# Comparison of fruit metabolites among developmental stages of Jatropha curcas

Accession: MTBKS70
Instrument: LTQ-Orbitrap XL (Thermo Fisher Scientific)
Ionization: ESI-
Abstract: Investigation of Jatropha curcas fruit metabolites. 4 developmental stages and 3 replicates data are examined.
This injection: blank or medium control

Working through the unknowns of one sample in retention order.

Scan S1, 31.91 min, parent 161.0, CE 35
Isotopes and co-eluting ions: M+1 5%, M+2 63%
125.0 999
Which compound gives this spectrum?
Composition C6H3Cl2O-; not identified further. May be an in-source fragment.

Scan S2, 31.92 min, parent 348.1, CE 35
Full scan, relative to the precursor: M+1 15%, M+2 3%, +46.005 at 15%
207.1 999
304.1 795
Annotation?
Tentatively Ampicillin, CC1(C)SC2C(NC(=O)C(N)c3ccccc3)C(=O)N2C1C(=O)O or a related isomer (C16H19N3O4S, [M-H]-). This scan alone may not settle the call. (p = 0.68).
Ranked candidates for C16H19N3O4S [M-H]-: Ampicillin, CC1(C)SC2C(NC(=O)C(N)c3ccccc3)C(=O)N2C1C(=O)O 0.68; Penicillin T, CC1(C)SC2C(NC(=O)Cc3ccc(N)cc3)C(=O)N2C1C(=O)O 0.03; other 0.29

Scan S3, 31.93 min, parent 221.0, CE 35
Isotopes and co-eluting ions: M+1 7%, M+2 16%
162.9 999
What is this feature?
Best ion formula, uncertain: C8H5Cl2O3-. The selected precursor is its M+2 isotope peak.

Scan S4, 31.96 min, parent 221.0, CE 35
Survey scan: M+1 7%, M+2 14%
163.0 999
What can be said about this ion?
Composition C8H5Cl2O3-; not identified further. The selected precursor is its M+2 isotope peak.

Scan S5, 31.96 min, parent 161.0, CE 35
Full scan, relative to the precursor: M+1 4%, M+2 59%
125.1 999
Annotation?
Best ion formula, uncertain: C6H3Cl2O-. May be an in-source fragment.

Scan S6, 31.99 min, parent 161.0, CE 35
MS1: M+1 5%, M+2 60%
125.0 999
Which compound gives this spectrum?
Reads as inorganic or metal-containing ion. (p = 0.65)

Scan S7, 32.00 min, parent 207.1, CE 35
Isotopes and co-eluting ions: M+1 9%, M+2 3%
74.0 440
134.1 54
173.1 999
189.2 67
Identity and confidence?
Best ion formula, uncertain: C10H11N2OS-. May be an in-source fragment.

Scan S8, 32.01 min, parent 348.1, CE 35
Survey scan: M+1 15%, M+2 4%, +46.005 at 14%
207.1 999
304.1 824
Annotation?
Tentatively Ampicillin, CC1(C)SC2C(NC(=O)C(N)c3ccccc3)C(=O)N2C1C(=O)O or a related isomer (C16H19N3O4S, [M-H]-). This scan alone may not settle the call. (p = 0.68).
Ranked candidates for C16H19N3O4S [M-H]-: Ampicillin, CC1(C)SC2C(NC(=O)C(N)c3ccccc3)C(=O)N2C1C(=O)O 0.68; Penicillin T, CC1(C)SC2C(NC(=O)Cc3ccc(N)cc3)C(=O)N2C1C(=O)O 0.03; other 0.29

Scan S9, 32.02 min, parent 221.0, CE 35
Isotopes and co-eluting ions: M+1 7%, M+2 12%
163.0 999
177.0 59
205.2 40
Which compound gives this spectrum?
Best ion formula, uncertain: C8H5Cl2O3-. The selected precursor is its M+2 isotope peak.

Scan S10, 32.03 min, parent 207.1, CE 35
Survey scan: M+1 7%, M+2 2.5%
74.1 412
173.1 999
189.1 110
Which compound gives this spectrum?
Best ion formula, uncertain: C10H11N2OS-. May be an in-source fragment.

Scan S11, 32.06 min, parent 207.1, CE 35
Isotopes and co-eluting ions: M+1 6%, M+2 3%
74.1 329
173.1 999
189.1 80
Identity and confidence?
Best ion formula, uncertain: C10H11N2OS-. May be an in-source fragment.

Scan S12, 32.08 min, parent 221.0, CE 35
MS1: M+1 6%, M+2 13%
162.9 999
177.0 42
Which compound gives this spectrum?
Composition C8H5Cl2O3-; not identified further. The selected precursor is its M+2 isotope peak.

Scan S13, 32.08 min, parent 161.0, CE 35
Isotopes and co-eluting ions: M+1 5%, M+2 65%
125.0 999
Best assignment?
Best ion formula, uncertain: C6H3Cl2O-. May be an in-source fragment.

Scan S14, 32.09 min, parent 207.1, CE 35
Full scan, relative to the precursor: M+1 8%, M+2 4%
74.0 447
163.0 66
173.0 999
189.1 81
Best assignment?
Best ion formula, uncertain: C10H11N2OS-. May be an in-source fragment.

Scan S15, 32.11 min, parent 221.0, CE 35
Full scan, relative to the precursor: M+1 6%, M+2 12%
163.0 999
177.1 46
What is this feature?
Best ion formula, uncertain: C8H5Cl2O3-. The selected precursor is its M+2 isotope peak.

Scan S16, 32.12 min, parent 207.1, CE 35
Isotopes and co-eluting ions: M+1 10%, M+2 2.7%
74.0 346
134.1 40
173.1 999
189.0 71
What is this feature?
Best ion formula, uncertain: C10H11N2OS-. May be an in-source fragment.

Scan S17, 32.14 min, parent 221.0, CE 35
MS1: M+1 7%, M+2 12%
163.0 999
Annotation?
Composition C8H5Cl2O3-; not identified further. The selected precursor is its M+2 isotope peak.

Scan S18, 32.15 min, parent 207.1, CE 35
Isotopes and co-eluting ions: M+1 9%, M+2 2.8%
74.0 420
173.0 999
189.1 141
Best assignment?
Best ion formula, uncertain: C10H11N2OS-. May be an in-source fragment.

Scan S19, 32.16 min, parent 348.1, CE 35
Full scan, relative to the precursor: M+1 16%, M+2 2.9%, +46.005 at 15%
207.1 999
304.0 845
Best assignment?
Best ion formula, uncertain: C16H18N3O4S-. This scan alone may not settle the call.

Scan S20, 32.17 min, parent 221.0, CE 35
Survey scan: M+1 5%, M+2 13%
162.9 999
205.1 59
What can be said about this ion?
Composition C8H5Cl2O3-; not identified further. The selected precursor is its M+2 isotope peak.

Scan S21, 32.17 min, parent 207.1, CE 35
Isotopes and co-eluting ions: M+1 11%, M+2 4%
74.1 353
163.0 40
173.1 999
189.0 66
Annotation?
Best ion formula, uncertain: C10H11N2OS-. May be an in-source fragment.

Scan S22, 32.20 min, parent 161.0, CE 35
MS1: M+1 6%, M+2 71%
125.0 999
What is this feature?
Best ion formula, uncertain: C6H3Cl2O-. May be an in-source fragment.
